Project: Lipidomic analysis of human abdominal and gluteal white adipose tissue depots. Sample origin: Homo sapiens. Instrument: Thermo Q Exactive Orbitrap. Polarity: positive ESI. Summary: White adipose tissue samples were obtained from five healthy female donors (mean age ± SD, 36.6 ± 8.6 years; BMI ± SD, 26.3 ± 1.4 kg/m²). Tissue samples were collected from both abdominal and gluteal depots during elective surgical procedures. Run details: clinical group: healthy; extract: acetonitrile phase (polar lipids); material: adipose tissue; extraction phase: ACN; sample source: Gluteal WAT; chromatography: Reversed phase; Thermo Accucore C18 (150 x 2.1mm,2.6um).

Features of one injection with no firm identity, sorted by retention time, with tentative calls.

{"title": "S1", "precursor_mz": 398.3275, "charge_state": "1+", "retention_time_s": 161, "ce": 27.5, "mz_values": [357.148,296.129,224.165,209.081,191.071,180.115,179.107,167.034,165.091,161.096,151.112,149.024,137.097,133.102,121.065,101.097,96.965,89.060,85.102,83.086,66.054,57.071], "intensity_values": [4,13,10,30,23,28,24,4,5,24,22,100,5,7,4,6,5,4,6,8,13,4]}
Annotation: Best ion formula, uncertain: C23H44NO4+. A better scan would help confirm this.

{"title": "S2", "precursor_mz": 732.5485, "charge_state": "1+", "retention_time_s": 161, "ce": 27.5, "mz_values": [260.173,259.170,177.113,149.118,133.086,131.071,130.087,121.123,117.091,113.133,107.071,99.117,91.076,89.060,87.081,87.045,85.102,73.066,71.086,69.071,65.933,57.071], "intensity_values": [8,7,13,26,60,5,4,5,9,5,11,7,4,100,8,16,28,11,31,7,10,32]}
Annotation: Tentatively CCCCCCCCCCCCOCCOCCOCCOCCOCCOCCOCCOCCOCCOCCOCCOCCO or a related isomer (C36H74O13, [M+NH4]+). Likely class: Organooxygen compounds.
Possible structures for C36H74O13 [M+NH4]+ (probability): 52% CCCCCCCCCCCCOCCOCCOCCOCCOCCOCCOCCOCCOCCOCCOCCOCCO; 48% other
Annotated peaks: 57.071: C4H9+; 69.071: C5H9+; 71.086: C5H11+; 73.066: C4H9O+; 85.102: C6H13+; 87.045: C4H7O2+; 87.081: C5H11O+; 89.060: C4H9O2+; 91.076: C4H11O2+; 99.117: C7H15+; 107.071: C4H11O3+; 113.133: C8H17+; 117.091: C6H13O2+; 131.071: C6H11O3+; 133.086: C6H13O3+; 149.118: C7H17O3+; 177.113: C8H17O4+; 259.170: C17H23O2+

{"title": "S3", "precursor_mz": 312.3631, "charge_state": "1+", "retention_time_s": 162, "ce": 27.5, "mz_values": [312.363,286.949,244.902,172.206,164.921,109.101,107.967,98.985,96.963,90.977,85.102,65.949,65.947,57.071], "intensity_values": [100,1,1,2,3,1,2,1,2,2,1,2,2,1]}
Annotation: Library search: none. No formula scored well. Fragments with one fitting formula: 172.206 C11H26N+, 109.101 C8H13+, 85.102 C6H13+.

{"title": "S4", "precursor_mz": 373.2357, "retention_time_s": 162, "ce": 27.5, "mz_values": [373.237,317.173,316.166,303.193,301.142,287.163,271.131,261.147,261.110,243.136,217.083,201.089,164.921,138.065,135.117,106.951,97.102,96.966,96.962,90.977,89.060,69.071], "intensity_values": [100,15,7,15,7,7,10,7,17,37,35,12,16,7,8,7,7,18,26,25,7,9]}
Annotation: Best ion formula, uncertain: C21H34NaO4+. A better scan would help confirm this.
Annotated peaks: 69.071: C5H9+; 97.102: C7H13+; 135.117: C10H15+; 201.089: C11H14NaO2+; 217.083: C11H14NaO3+; 243.136: C14H20NaO2+; 261.110: C13H18NaO4+; 261.147: C14H22NaO3+; 271.131: C15H20NaO3+; 287.163: C16H24NaO3+ loss of C5H10O; 301.142: C16H22NaO4+ loss of C5H12; 303.193: C17H28NaO3+ loss of C4H6O; 316.166: C17H25NaO4+•; 317.173: C17H26NaO4+ loss of C4H8; 373.237: C21H34NaO4+ precursor

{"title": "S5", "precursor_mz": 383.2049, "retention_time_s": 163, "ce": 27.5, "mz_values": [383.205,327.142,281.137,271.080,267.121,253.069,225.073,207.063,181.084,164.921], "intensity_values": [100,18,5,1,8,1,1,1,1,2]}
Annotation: Likely Tributyl citrate, CCCCOC(=O)CC(O)(CC(=O)OCCCC)C(=O)OCCCC (C18H32O7, [M+Na]+). Likely class: Carboxylic acids and derivatives.
Possible structures for C18H32O7 [M+Na]+ (probability): 88% Tributyl citrate, CCCCOC(=O)CC(O)(CC(=O)OCCCC)C(=O)OCCCC; 6% tris(2-methylpropyl) 2-hydroxypropane-1,2,3-tricarboxylate, CC(C)COC(=O)CC(O)(CC(=O)OCC(C)C)C(=O)OCC(C)C; 6% other
Annotated peaks: 207.063: C9H12NaO4+; 225.073: C9H14NaO5+; 267.121: C12H20NaO5+; 271.080: C10H16NaO7+; 281.137: C13H22NaO5+; 327.142: C14H24NaO7+ loss of C4H8; 383.205: C18H32NaO7+ precursor

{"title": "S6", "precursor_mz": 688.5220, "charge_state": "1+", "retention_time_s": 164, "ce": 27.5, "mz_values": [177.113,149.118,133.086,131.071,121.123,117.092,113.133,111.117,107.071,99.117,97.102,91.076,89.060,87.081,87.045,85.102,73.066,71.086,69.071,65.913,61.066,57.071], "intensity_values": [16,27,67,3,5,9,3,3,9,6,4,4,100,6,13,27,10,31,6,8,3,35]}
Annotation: Tentatively CCCCCCCCCCCCOCCOCCOCCOCCOCCOCCOCCOCCOCCOCCOCCO or a related isomer (C34H70O12, [M+NH4]+). Likely class: Organooxygen compounds.
Possible structures for C34H70O12 [M+NH4]+ (probability): 56% CCCCCCCCCCCCOCCOCCOCCOCCOCCOCCOCCOCCOCCOCCOCCO; 44% other
Annotated peaks: 57.071: C4H9+; 69.071: C5H9+; 71.086: C5H11+; 73.066: C4H9O+; 85.102: C6H13+; 87.045: C4H7O2+; 87.081: C5H11O+; 89.060: C4H9O2+; 99.117: C7H15+; 107.071: C4H11O3+; 117.092: C6H13O2+; 133.086: C6H13O3+; 149.118: C7H17O3+; 177.113: C8H17O4+

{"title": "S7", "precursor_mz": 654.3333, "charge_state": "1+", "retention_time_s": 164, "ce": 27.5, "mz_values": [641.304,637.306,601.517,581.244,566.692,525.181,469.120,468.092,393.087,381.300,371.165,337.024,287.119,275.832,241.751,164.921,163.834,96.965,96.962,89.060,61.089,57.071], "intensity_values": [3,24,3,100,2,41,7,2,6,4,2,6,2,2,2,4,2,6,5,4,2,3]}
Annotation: Best ion formula, uncertain: C33H54NO8P2+.
Possible structures for C33H50O8P2 [M+NH4]+ (probability): 28% CC(C)(C)c1ccc(OP2(=O)OCC3(CO2)COP(=O)(Oc2ccc(C(C)(C)C)cc2C(C)(C)C)OC3)c(C(C)(C)C)c1; 72% other
Annotated peaks: 337.024: C11H15O8P2+; 381.300: C23H41O4+; 393.087: C15H23O8P2+; 469.120: C21H27O8P2+; 525.181: C25H35O8P2+; 581.244: C29H43O8P2+ loss of C4H11N; 637.306: C33H51O8P2+ loss of NH3

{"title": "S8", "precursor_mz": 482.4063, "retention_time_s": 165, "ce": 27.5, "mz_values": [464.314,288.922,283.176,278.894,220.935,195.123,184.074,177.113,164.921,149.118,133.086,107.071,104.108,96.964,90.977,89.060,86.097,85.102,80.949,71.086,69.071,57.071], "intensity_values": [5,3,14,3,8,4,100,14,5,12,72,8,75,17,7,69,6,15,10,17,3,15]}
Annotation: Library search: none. No formula scored well. Fragments with one fitting formula: 149.118 C7H17O3+, 133.086 C6H13O3+, 107.071 C4H11O3+, 104.108 C5H14NO+, 89.060 C4H9O2+, 86.097 C5H12N+, 85.102 C6H13+. Often a marker: 133.086 (polyethylene glycol unit), 104.108 (choline), 89.060 (polyethylene glycol unit); isomers are possible. The spectrum may be mixed.

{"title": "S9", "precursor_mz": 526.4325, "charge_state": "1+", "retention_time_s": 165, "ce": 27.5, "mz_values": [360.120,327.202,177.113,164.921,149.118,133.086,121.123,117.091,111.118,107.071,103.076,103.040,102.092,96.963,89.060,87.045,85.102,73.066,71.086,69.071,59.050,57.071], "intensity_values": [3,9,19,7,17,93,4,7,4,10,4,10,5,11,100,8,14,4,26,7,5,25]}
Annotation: Tentatively CCCCCCCCCCCCCOCCOCCOCCOCCOCCOCCOCCO or a related isomer (C27H56O8, [M+NH4]+). Likely class: Organooxygen compounds.
Possible structures for C27H56O8 [M+NH4]+ (probability): 66% CCCCCCCCCCCCCOCCOCCOCCOCCOCCOCCOCCO; 4% CC(C)CCCCCCCCCCOCCOCCOCCOCCOCCOCCOCCO; 30% other
Annotated peaks: 57.071: C4H9+; 59.050: C3H7O+; 69.071: C5H9+; 71.086: C5H11+; 85.102: C6H13+; 87.045: C4H7O2+; 103.040: C4H7O3+; 107.071: C4H11O3+; 111.118: C8H15+; 117.091: C6H13O2+; 149.118: C7H17O3+; 327.202: C14H31O8+

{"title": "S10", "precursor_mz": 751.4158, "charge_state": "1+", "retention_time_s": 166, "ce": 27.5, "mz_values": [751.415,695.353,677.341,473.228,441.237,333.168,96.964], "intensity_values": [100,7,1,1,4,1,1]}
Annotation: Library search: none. Ranked ion formulas (unconfirmed): C35H64N2O13P+ 0.10. Neutral losses: C4H8 to 695.353.

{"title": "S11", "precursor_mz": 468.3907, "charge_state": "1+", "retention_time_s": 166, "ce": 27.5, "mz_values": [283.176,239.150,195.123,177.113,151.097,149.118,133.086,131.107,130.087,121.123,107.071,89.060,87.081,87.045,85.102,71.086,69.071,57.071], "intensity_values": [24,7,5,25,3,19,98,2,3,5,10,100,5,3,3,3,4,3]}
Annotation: Likely formula C24H50O7 ([M+NH4]+, ion C24H54NO7+). Likely class: Organooxygen compounds.
Possible structures for C24H50O7 [M+NH4]+ (probability): 38% Hexaethylene glycol monododecyl ether, CCCCCCCCCCCCOCCOCCOCCOCCOCCOCCO; 5% CCCCCCCCCCC(C)OCCOCCOCCOCCOCCOCCO (in silico); 57% other
Annotated peaks: 87.081: C5H11O+; 107.071: C4H11O3+; 149.118: C7H17O3+; 195.123: C8H19O5+; 239.150: C10H23O6+; 283.176: C12H27O7+

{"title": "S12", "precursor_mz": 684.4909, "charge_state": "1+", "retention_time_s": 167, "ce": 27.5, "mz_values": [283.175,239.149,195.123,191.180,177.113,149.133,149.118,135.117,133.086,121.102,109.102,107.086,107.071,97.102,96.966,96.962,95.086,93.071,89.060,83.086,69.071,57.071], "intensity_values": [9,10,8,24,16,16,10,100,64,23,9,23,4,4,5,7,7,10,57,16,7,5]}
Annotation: Likely formula C34H66O12 ([M+NH4]+, ion C34H70NO12+).
Possible structures for C34H66O12 [M+NH4]+ (probability): 35% CC(C)CC(C)(C#CC(C)(CC(C)C)OCCOCCOCCOCCOCCO)OCCOCCOCCOCCOCCO; 65% other
Annotated peaks: 57.071: C4H9+; 69.071: C5H9+; 83.086: C6H11+; 89.060: C4H9O2+; 93.071: C7H9+; 95.086: C7H11+; 97.102: C7H13+; 107.071: C4H11O3+; 107.086: C8H11+; 109.102: C8H13+; 121.102: C9H13+; 133.086: C6H13O3+; 135.117: C10H15+; 149.118: C7H17O3+; 149.133: C11H17+; 177.113: C8H17O4+; 191.180: C14H23+; 195.123: C8H19O5+; 239.149: C10H23O6+; 283.175: C12H27O7+

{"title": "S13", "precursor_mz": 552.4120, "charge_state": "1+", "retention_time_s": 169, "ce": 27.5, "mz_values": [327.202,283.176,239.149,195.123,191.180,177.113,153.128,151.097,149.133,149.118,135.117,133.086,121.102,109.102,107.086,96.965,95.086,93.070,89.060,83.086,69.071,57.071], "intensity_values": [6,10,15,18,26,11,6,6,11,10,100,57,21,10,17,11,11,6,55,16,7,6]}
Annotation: Best ion formula, uncertain: C28H58NO9+.
Annotated peaks: 57.071: C4H9+; 69.071: C5H9+; 83.086: C6H11+; 89.060: C4H9O2+; 93.070: C7H9+; 95.086: C7H11+; 107.086: C8H11+; 109.102: C8H13+; 121.102: C9H13+; 133.086: C6H13O3+; 135.117: C10H15+; 149.118: C7H17O3+; 149.133: C11H17+; 151.097: C6H15O4+; 153.128: C10H17O+; 177.113: C8H17O4+; 191.180: C14H23+; 195.123: C8H19O5+; 239.149: C10H23O6+; 283.176: C12H27O7+; 327.202: C14H31O8+

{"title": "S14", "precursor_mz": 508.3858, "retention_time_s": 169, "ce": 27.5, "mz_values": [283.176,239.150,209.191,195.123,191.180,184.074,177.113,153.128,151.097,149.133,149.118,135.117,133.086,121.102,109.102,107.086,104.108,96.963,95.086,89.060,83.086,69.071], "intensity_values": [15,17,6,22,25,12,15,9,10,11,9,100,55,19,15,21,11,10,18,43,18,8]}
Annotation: Likely formula C26H50O8 ([M+NH4]+, ion C26H54NO8+).
Annotated peaks: 69.071: C5H9+; 83.086: C6H11+; 89.060: C4H9O2+; 95.086: C7H11+; 107.086: C8H11+; 109.102: C8H13+; 121.102: C9H13+; 133.086: C6H13O3+; 135.117: C10H15+; 149.118: C7H17O3+; 149.133: C11H17+; 151.097: C6H15O4+; 153.128: C10H17O+; 177.113: C8H17O4+; 184.074: C9H12O4+•; 191.180: C14H23+; 195.123: C8H19O5+; 209.191: C14H25O+; 239.150: C10H23O6+; 283.176: C12H27O7+

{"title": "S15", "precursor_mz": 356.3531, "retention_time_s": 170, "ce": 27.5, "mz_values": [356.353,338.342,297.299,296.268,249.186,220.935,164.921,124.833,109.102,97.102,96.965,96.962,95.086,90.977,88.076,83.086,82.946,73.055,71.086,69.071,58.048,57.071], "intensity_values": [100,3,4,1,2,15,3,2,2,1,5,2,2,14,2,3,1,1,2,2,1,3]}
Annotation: Ion formula C22H46NO2+; adduct and structure open. A better scan would help confirm this.

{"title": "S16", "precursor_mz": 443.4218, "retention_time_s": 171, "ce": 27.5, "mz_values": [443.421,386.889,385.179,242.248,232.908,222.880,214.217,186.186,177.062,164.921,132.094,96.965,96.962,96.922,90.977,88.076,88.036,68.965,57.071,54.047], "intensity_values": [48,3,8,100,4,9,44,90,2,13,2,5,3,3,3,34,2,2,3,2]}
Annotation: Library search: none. Ranked ion formulas (unconfirmed): C26H55N2O3+ 0.73. Top candidate: [M+H]+ of C26H54N2O3. Under C26H55N2O3+: assigned ions: 242.248 C15H32NO+, 214.217 C13H28NO+, 186.186 C11H24NO+, 88.076 C4H10NO+.

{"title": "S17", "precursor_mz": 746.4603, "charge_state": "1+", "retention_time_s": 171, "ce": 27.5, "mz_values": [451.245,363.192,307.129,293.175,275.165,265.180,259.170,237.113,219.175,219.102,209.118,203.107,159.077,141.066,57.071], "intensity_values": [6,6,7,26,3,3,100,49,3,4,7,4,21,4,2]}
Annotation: Best ion formula, uncertain: C40H64N3O10+.
Annotated peaks: 159.077: C6H11N2O3+; 203.107: C13H15O2+; 209.118: C12H17O3+; 237.113: C13H17O4+; 259.170: C17H23O2+; 293.175: C17H25O4+; 307.129: C15H19N2O5+; 363.192: C19H27N2O5+; 451.245: C23H35N2O7+

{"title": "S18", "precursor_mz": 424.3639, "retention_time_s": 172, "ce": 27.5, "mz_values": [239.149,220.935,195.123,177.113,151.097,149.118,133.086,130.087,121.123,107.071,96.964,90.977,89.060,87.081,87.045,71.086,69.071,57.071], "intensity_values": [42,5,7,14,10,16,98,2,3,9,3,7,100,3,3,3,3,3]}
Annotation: Likely Laureth-5, CCCCCCCCCCCCOCCOCCOCCOCCOCCO or a close isomer (C22H46O6, [M+NH4]+). Likely class: Organooxygen compounds.
Possible structures for C22H46O6 [M+NH4]+ (probability): 24% Laureth-5, CCCCCCCCCCCCOCCOCCOCCOCCOCCO; 17% CCCCCCCCCCC(C)OCCOCCOCCOCCOCCO; 9% CCCCCCCCCC(CC)OCCOCCOCCOCCOCCO; 4% CCCCCCCC(CCCC)OCCOCCOCCOCCOCCO; 46% other
Annotated peaks: 107.071: C4H11O3+; 149.118: C7H17O3+; 151.097: C6H15O4+; 195.123: C8H19O5+; 239.149: C10H23O6+

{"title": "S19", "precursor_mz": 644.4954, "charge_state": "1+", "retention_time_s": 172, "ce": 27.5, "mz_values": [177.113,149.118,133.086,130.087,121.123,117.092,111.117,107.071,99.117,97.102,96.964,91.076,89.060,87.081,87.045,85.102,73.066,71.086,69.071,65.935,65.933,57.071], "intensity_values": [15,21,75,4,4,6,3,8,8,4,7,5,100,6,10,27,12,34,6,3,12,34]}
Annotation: Tentatively CCCCCCCCCCCCOCCOCCOCCOCCOCCOCCOCCOCCOCCOCCO or a related isomer (C32H66O11, [M+NH4]+). Likely class: Organooxygen compounds.
Possible structures for C32H66O11 [M+NH4]+ (probability): 52% CCCCCCCCCCCCOCCOCCOCCOCCOCCOCCOCCOCCOCCOCCO; 48% other
Annotated peaks: 57.071: C4H9+; 69.071: C5H9+; 71.086: C5H11+; 73.066: C4H9O+; 85.102: C6H13+; 87.045: C4H7O2+; 87.081: C5H11O+; 89.060: C4H9O2+; 91.076: C4H11O2+; 99.117: C7H15+; 107.071: C4H11O3+; 117.092: C6H13O2+; 133.086: C6H13O3+; 149.118: C7H17O3+; 177.113: C8H17O4+

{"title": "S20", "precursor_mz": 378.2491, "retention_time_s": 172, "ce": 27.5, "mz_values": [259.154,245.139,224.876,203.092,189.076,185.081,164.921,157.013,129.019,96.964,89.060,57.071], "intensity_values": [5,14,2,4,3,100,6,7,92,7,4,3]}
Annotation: Likely Tributyl citrate, CCCCOC(=O)CC(O)(CC(=O)OCCCC)C(=O)OCCCC (C18H32O7, [M+NH4]+). Likely class: Carboxylic acids and derivatives.
Possible structures for C18H32O7 [M+NH4]+ (probability): 73% Tributyl citrate, CCCCOC(=O)CC(O)(CC(=O)OCCCC)C(=O)OCCCC; 5% tris(2-methylpropyl) 2-hydroxypropane-1,2,3-tricarboxylate, CC(C)COC(=O)CC(O)(CC(=O)OCC(C)C)C(=O)OCC(C)C; 3% dibutyl 2-(1-butylperoxyethenyl)-2-hydroxybutanedioate, C=C(OOCCCC)C(O)(CC(=O)OCCCC)C(=O)OCCCC; 19% other
Annotated peaks: 89.060: C4H9O2+; 129.019: C5H5O4+; 157.013: C6H5O5+; 185.081: C9H13O4+; 245.139: C12H21O5+ (piece *C(O)(CC(=O)OCCCC)C(=O)OCCCC); 259.154: C13H23O5+

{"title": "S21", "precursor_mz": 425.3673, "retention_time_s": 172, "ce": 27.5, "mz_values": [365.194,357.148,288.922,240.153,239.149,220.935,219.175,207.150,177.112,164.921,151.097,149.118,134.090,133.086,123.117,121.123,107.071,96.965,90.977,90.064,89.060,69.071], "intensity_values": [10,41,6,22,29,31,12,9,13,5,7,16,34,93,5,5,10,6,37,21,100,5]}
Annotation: Likely Laureth-5, CCCCCCCCCCCCOCCOCCOCCOCCOCCO or a close isomer (C22H46O6, [M+NH4]+). Likely class: Organooxygen compounds. What was isolated is the M+1 isotope of that ion. The spectrum may be mixed.

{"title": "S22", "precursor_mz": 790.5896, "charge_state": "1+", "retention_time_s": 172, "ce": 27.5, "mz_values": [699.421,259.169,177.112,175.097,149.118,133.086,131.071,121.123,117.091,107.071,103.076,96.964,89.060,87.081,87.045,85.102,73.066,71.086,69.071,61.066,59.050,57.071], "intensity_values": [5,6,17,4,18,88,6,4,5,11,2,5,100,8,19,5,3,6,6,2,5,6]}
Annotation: Best ion formula, uncertain: C39H84NO14+.
Possible structures for C39H80O14 [M+NH4]+ (probability): 47% CCCCCCCCCCCCCOCCOCCOCCOCCOCCOCCOCCOCCOCCOCCOCCOCCOCCO; 53% other
Annotated peaks: 57.071: C4H9+; 59.050: C3H7O+; 69.071: C5H9+; 71.086: C5H11+; 85.102: C6H13+; 87.045: C4H7O2+; 87.081: C5H11O+; 89.060: C4H9O2+; 107.071: C4H11O3+; 117.091: C6H13O2+; 131.071: C6H11O3+; 133.086: C6H13O3+; 149.118: C7H17O3+; 177.112: C8H17O4+; 259.169: C17H23O2+
